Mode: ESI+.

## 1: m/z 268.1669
209.130; 100.0 <C11H17N2O2+ (loss of C2H5NO)>
125.071; 32.3 <C6H9N2O+ (loss of C7H13NO2)>
226.158; 14.4
154.075; 13.1 <C7H10N2O2+•>
105.035; 13.0 <C7H5O+ (loss of C6H17N3O2)>
149.010; 10.9
84.082; 9.5 <C5H10N+ (loss of C8H12N2O3)>
210.133; 9.5
181.128; 8.0
215.025; 7.7
126.093; 6.0
70.063; 5.4
Annotation: Likely formula C13H21N3O3 ([M+H]+, ion C13H22N3O3+). A better scan would help confirm this. (p = 0.71). tR 1.2 min.
Structure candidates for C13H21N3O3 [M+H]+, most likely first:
- CC(=O)NCCCCC1NC(=O)C2CCCN2C1=O (in silico), p=15%
- not listed, p=85%

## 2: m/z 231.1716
86.097; 100.0 <C5H12N+ (loss of C6H11NO3)>
116.070; 42.7 <C5H10NO2+ (loss of C6H13NO)>
72.082; 32.0 <C4H10N+ (loss of C7H13NO3)>
70.066; 20.9 <C4H8N+ (loss of C7H15NO3)>
167.071; 14.3
156.084; 8.5
105.036; 7.2
87.100; 6.9
84.082; 6.2
149.061; 5.7
123.044; 5.0 <C7H7O2+ (loss of C4H16N2O)>
Annotation: Likely formula C11H22N2O3 ([M+H]+, ion C11H23N2O3+). Likely class: Carboxylic acids and derivatives. A better scan would help confirm this. (p = 0.91). tR 1.0 min.

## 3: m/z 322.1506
258.135; 100.0 <C12H20NO5+ (loss of CH2O2 + H2O)>
180.102; 85.6 <C10H14NO2+ (loss of C3H10O6)>
125.048; 66.6 <C6H7NO2+•>
198.114; 42.7 <C10H16NO3+ (loss of C3H8O5)>
286.129; 41.8 <C13H20NO6+ (loss of 2 H2O)>
226.109; 39.0 <C11H16NO4+ (loss of C2H8O4)>
216.124; 24.7 <C10H18NO4+ (loss of C3H6O4)>
304.139; 23.2
138.056; 16.8 <C7H8NO2+ (loss of C6H16O6)>
240.124; 14.8 <C12H18NO4+ (loss of CH6O4)>
84.081; 12.6 <C5H10N+>
114.091; 12.1 <C6H12NO+>
162.092; 12.0 <C10H12NO+ (loss of C3H12O7)>
130.087; 11.9 <C6H12NO2+ (loss of C7H12O6)>
126.091; 11.8 <C7H12NO+ (loss of C6H12O7)>
244.120; 11.5 <C11H18NO5+ (loss of C2H6O3)>
259.139; 11.1
170.119; 9.2 <C9H16NO2+ (loss of C4H8O6)>
72.080; 9.2 <C4H10N+>
115.039; 9.0 <C5H7O3+>
208.097; 8.7 <C11H14NO3+ (loss of C2H10O5)>
150.091; 8.4
203.079; 8.1
127.038; 8.1
185.070; 8.1
262.131; 7.6 <C11H20NO6+ (loss of C2H4O2)>
85.028; 7.2 <C4H5O2+>
179.118; 6.9
Annotation: Likely formula C13H23NO8 ([M+H]+, ion C13H24NO8+). Likely class: Carboxylic acids and derivatives. (p = 0.89). tR 0.5 min.

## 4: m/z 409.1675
248.096; 100.0 <C10H18NO4S+ (loss of C6H11NO4)>
373.144; 60.5 <C16H25N2O6S+ (loss of 2 H2O)>
325.122; 59.3 <C15H21N2O4S+ (loss of CH8O4)>
200.092; 42.9
164.070; 28.6
116.071; 28.2 <C5H10NO2+>
182.064; 27.6 <C9H12NOS+>
230.085; 18.9
391.158; 18.3
247.112; 17.1 <C10H19N2O3S+ (loss of C6H10O5)>
212.075; 16.5 <C10H14NO2S+ (loss of C6H15NO6)>
374.149; 14.9
104.053; 14.1 <C4H10NS+>
326.128; 12.8
249.096; 11.3
144.065; 11.0
152.082; 10.5
242.102; 9.3 <C15H16NS+ (loss of CH13NO8)>
216.119; 8.9
166.089; 8.3
232.084; 8.0 <C9H14NO6+ (loss of C7H15NO2S)>
96.045; 7.7 <C5H6NO+>
409.165; 7.2 <C16H29N2O8S+ precursor>
250.093; 6.8 <C9H16NO7+ (loss of C7H13NOS)>
214.072; 6.1 <C9H12NO5+ (loss of C7H17NO3S)>
355.140; 6.1
70.066; 6.0 <C4H8N+>
209.091; 5.7
Annotation: Ion formula probably C16H29N2O8S+. (p = 0.69). tR 0.7 min.
Structure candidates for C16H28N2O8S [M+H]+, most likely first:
- CSCCC(NCC(=O)C(O)C(O)C(O)CO)C(=O)N1CCCC1C(=O)O (in silico), p=15%
- not listed, p=85%

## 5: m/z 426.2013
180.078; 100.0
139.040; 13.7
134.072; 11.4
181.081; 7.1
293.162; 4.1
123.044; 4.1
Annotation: Fragments with one fitting formula: 139.040 C7H7O3+, 134.072 C7H8N3+. Formula candidates: C18H28N5O7+ 0.10. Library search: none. tR 1.5 min.

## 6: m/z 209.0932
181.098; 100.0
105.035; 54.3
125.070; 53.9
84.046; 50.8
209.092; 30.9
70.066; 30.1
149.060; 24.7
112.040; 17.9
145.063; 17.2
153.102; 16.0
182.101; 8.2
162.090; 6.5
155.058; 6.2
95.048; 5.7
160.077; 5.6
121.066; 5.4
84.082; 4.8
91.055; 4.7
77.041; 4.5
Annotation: Ion formula probably C10H13N2O3+. A better scan would help confirm this. tR 0.6 min.

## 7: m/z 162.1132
162.113; 100.0 <C7H16NO3+ precursor>
102.092; 68.7 <C5H12NO+ (loss of C2H4O2)>
103.039; 63.2 <C4H7O3+ (loss of C3H9N)>
85.029; 36.0 <C4H5O2+ (loss of C3H11NO)>
133.035; 16.0
121.036; 8.2
151.045; 6.0
103.095; 4.5
104.043; 4.5
60.082; 3.7
115.024; 3.4
123.013; 3.3
86.993; 2.8
Annotation: Ion formula C7H16NO3+; adduct and structure open. A better scan would help confirm this. (p = 0.97). tR 0.3 min.

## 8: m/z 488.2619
230.140; 100.0 <C11H20NO4+>
213.125; 50.3 <C10H17N2O3+>
309.182; 33.9 <C16H25N2O4+ (loss of C6H13NO5)>
212.129; 29.0 <C11H18NO3+>
452.240; 23.8 <C22H34N3O7+ (loss of 2 H2O)>
248.149; 14.5
404.218; 13.8 <C18H32N2O8+•>
434.232; 12.9 <C22H32N3O6+ (loss of 3 H2O)>
231.142; 11.9
261.161; 11.3 <C15H21N2O2+>
194.116; 9.8
310.187; 9.0
291.173; 8.9 <C16H23N2O3+ (loss of C6H15NO6)>
337.175; 7.6
453.244; 6.8
164.108; 6.5 <C10H14NO+>
339.157; 6.5 <C16H23N2O6+ (loss of C6H15NO3)>
116.072; 5.7 <C5H10NO2+>
327.191; 4.5
214.127; 4.3
Annotation: Likely formula C22H37N3O9 ([M+H]+, ion C22H38N3O9+). (p = 0.82). tR 1.3 min.
Structure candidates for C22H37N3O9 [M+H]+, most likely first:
- CC(C)CC(NCC(=O)C(O)C(O)C(O)CO)C(=O)N1CCCC1C(=O)N1CCCC1C(=O)O (in silico), p=9%
- CCC(C)C(NCC(=O)C(O)C(O)C(O)CO)C(=O)N1CCCC1C(=O)N1CCCC1C(=O)O (in silico), p=5%
- not listed, p=86%

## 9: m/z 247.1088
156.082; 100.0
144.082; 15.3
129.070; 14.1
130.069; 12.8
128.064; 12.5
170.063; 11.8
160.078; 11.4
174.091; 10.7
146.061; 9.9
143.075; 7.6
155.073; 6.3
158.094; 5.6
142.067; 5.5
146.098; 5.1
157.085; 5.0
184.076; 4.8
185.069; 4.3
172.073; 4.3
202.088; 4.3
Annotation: Fragments with one fitting formula: 156.082 C11H10N+, 146.098 C10H12N+, 144.082 C10H10N+. Formula candidates: C13H15N2O3+ 0.14. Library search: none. tR 1.4 min.

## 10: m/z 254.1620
195.114; 100.0 <C10H15N2O2+ (loss of CH5N3)>
167.118; 27.8 <C9H15N2O+ (loss of C2H5N3O)>
125.071; 18.9 <C6H9N2O+ (loss of C5H11N3O)>
254.162; 9.9 <C11H20N5O2+ precursor>
196.117; 9.5
98.060; 8.4 <C5H8NO+ (loss of C6H12N4O)>
194.129; 5.0 <C10H16N3O+ (loss of CH4N2O)>
Annotation: [M+H]+ of C11H19N5O2; a weak lead is Verpacamide A, NC(N)=NCCCC1NC(=O)C2CCCN2C1=O or something close to it. (p = 0.68). tR 0.3 min.
Structure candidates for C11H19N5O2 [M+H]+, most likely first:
- Verpacamide A, NC(N)=NCCCC1NC(=O)C2CCCN2C1=O, p=68%
- not listed, p=32%

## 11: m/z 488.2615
230.139; 100.0 <C11H20NO4+>
213.124; 55.4 <C10H17N2O3+>
212.129; 39.6 <C11H18NO3+>
452.240; 36.5 <C22H34N3O7+ (loss of 2 H2O)>
309.182; 36.0 <C16H25N2O4+ (loss of C6H13NO5)>
404.219; 23.2 <C21H30N3O5+ (loss of CH8O4)>
248.152; 19.7 <C11H22NO5+>
261.161; 15.4 <C15H21N2O2+>
231.144; 14.0
194.118; 10.9
453.245; 9.8
291.173; 9.6 <C16H23N2O3+ (loss of C6H15NO6)>
434.230; 9.5 <C22H32N3O6+ (loss of 3 H2O)>
310.185; 8.0
164.108; 7.9 <C10H14NO+>
116.071; 7.4 <C5H10NO2+>
214.127; 7.4
339.155; 6.8
195.126; 5.9
470.250; 5.4
337.176; 5.4
289.157; 5.3
488.261; 5.0 <C22H38N3O9+ precursor>
405.224; 4.8
327.193; 4.8 <C16H27N2O5+ (loss of C6H11NO4)>
412.106; 4.8
Annotation: Likely formula C22H37N3O9 ([M+H]+, ion C22H38N3O9+). (p = 0.83). tR 0.8 min.
Structure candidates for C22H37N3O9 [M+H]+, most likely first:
- CC(C)CC(NCC(=O)C(O)C(O)C(O)CO)C(=O)N1CCCC1C(=O)N1CCCC1C(=O)O (in silico), p=9%
- CCC(C)C(NCC(=O)C(O)C(O)C(O)CO)C(=O)N1CCCC1C(=O)N1CCCC1C(=O)O (in silico), p=5%
- not listed, p=86%

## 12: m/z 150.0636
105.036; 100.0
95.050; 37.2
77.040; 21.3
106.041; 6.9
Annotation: Ion formula probably C9H9O2+. The selected precursor is its M+1 isotope peak. tR 1.1 min.

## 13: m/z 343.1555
105.034; 100.0 <C7H5O+>
163.076; 86.1 <C10H11O2+ (loss of C10H12O3)>
164.076; 12.2
106.036; 6.4
180.073; 4.8
Annotation: Tentatively Di(propylene glycol) dibenzoate, CC(COCC(C)OC(=O)c1ccccc1)OC(=O)c1ccccc1 (C20H22O5, [M+H]+). (p = 0.60). tR 1.4 min.
Structure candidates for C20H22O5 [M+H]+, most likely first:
- Di(propylene glycol) dibenzoate, CC(COCC(C)OC(=O)c1ccccc1)OC(=O)c1ccccc1, p=60%
- 2-(2-benzoyloxypropoxy)propyl benzoate, CC(COC(=O)c1ccccc1)OCC(C)OC(=O)c1ccccc1, p=11%
- 3-(3-benzoyloxypropoxy)propyl benzoate, O=C(OCCCOCCCOC(=O)c1ccccc1)c1ccccc1, p=10%
- 2-(1-benzoyloxypropan-2-yloxy)propyl benzoate, CC(COC(=O)c1ccccc1)OC(C)COC(=O)c1ccccc1, p=9%
- not listed, p=10%

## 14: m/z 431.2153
199.073; 100.0 <C8H11N2O4+>
116.072; 84.1 <C5H10NO2+>
171.078; 62.8 <C7H11N2O3+>
217.083; 59.3 <C8H13N2O5+>
189.087; 53.7
126.056; 39.1 <C6H8NO2+>
72.081; 33.3 <C4H10N+>
215.137; 29.2
298.139; 24.3
270.148; 23.6
144.066; 20.4 <C6H10NO3+>
143.082; 16.0 <C6H11N2O2+>
125.071; 12.5 <C6H9N2O+>
197.128; 12.3
253.120; 9.1 <C12H17N2O4+ (loss of C6H14N2O4)>
218.083; 8.9 <C12H12NO3+>
149.060; 8.0 <C9H9O2+>
197.092; 7.8
272.110; 7.6 <C7H18N3O8+ (loss of C11H13N)>
429.247; 7.5
198.087; 7.3
200.079; 7.0
316.162; 6.9
153.063; 6.6
190.086; 6.6
271.145; 6.5 <C16H19N2O2+ (loss of C2H12N2O6)>
299.144; 6.4
70.065; 6.1 <C4H8N+>
Annotation: Likely formula C18H30N4O8 ([M+H]+, ion C18H31N4O8+). (p = 0.82). tR 1.2 min.

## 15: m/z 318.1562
149.060; 100.0 <C9H9O2+ (loss of C5H15NO5)>
150.063; 76.6
105.034; 47.5 <C7H5O+>
125.047; 26.4 <C6H7NO2+•>
272.150; 24.6 <C13H22NO5+ (loss of CH2O2)>
194.118; 22.9 <C11H16NO2+ (loss of C3H8O5)>
106.038; 21.0
86.096; 20.3 <C5H12N+>
170.061; 15.1 <C11H8NO+ (loss of C3H16O6)>
212.128; 14.7
138.055; 10.3
230.142; 10.0
141.065; 9.6
188.069; 9.0
300.141; 8.7
315.087; 8.6
128.105; 8.0
240.122; 8.0
116.070; 7.9
195.114; 7.8
159.070; 7.6
209.130; 6.5
151.069; 6.2
152.108; 5.5 <C9H14NO+ (loss of C5H10O6)>
158.089; 5.5
127.039; 5.4
84.044; 5.3 <C4H6NO+>
132.102; 5.3 <C6H14NO2+ (loss of C8H10O5)>
Annotation: Ion formula probably C14H24NO7+. Another ion of the same compound would help confirm this. (p = 0.64). tR 0.9 min.

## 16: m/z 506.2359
279.135; 100.0 <C14H19N2O4+>
216.124; 62.3 <C10H18NO4+>
307.130; 55.8
422.194; 38.3 <C20H28N3O7+ (loss of CH8O4)>
116.070; 34.4 <C5H10NO2+>
309.147; 29.6 <C15H21N2O5+ (loss of C6H15NO6)>
355.150; 24.4
281.021; 24.4
225.124; 20.6 <C11H17N2O3+>
234.134; 19.2 <C10H20NO5+>
198.114; 18.8 <C10H16NO3+>
281.149; 17.4
337.141; 16.9
227.104; 16.6 <C10H15N2O4+>
452.206; 16.5 <C21H30N3O8+ (loss of 3 H2O)>
280.139; 16.3
150.092; 16.2 <C9H12NO+>
180.066; 15.7 <C9H10NO3+>
299.032; 14.6
180.102; 14.1
345.168; 14.0 <C15H25N2O7+ (loss of C6H11NO4)>
182.119; 13.3 <C10H16NO2+>
308.132; 13.2
423.196; 13.0
327.156; 11.9 <C15H23N2O6+ (loss of C6H13NO5)>
323.125; 11.7
230.138; 11.6
246.101; 11.4 <C13H14N2O3+•>
Annotation: Likely formula C21H35N3O11 ([M+H]+, ion C21H36N3O11+). (p = 0.75). tR 0.6 min.
Structure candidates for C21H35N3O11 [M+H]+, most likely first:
- CC(C)C(NCC(=O)C(O)C(O)C(O)CO)C(=O)NC(CCC(=O)O)C(=O)N1CCCC1C(=O)O (in silico), p=13%
- not listed, p=87%

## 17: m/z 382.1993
207.150; 100.0 <C12H19N2O+ (loss of C6H9NO5)>
164.108; 28.5 <C10H14NO+>
339.158; 11.1 <C16H23N2O6+ (loss of C2H5N)>
235.145; 10.7 <C13H19N2O2+ (loss of C5H9NO4)>
208.151; 8.9
136.075; 7.9
382.201; 7.8 <C18H28N3O6+ precursor>
192.105; 6.6
108.081; 5.8 <C7H10N+>
165.110; 4.8
364.189; 4.3 <C18H26N3O5+ (loss of H2O)>
Annotation: Ion formula probably C18H28N3O6+. (p = 0.69). tR 1.5 min.

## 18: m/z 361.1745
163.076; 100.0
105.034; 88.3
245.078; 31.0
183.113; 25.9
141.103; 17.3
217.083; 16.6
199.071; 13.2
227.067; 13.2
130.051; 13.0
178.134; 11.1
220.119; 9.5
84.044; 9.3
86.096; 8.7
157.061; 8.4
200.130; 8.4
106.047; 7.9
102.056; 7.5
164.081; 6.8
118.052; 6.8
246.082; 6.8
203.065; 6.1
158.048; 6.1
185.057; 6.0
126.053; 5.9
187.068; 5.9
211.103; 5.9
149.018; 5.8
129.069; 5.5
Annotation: Fragments with one fitting formula: 157.061 C6H9N2O3+, 141.103 C7H13N2O+, 130.051 C5H8NO3+, 86.096 C5H12N+. No confident formula. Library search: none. tR 1.0 min.

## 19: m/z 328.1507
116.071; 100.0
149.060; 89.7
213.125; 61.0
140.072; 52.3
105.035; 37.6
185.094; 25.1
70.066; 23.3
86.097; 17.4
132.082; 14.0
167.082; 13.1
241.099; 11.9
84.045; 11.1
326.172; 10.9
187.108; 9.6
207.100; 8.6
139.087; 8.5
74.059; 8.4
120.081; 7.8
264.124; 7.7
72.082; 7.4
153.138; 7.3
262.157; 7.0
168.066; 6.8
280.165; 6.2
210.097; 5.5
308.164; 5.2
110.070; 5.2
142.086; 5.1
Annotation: Fragments with one fitting formula: 139.087 C7H11N2O+, 120.081 C8H10N+, 116.071 C5H10NO2+, 86.097 C5H12N+, 84.045 C4H6NO+, 70.066 C4H8N+. No confident formula. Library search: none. tR 0.8 min.

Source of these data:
Source: Homo sapiens
Acquired on: maXis
Preparation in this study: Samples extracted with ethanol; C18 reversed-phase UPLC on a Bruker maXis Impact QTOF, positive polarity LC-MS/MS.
Sample: method: C18 RP-UPLC maXis Impact positive mode; material: feces; clinical group: healthy late preterm infant
MassIVE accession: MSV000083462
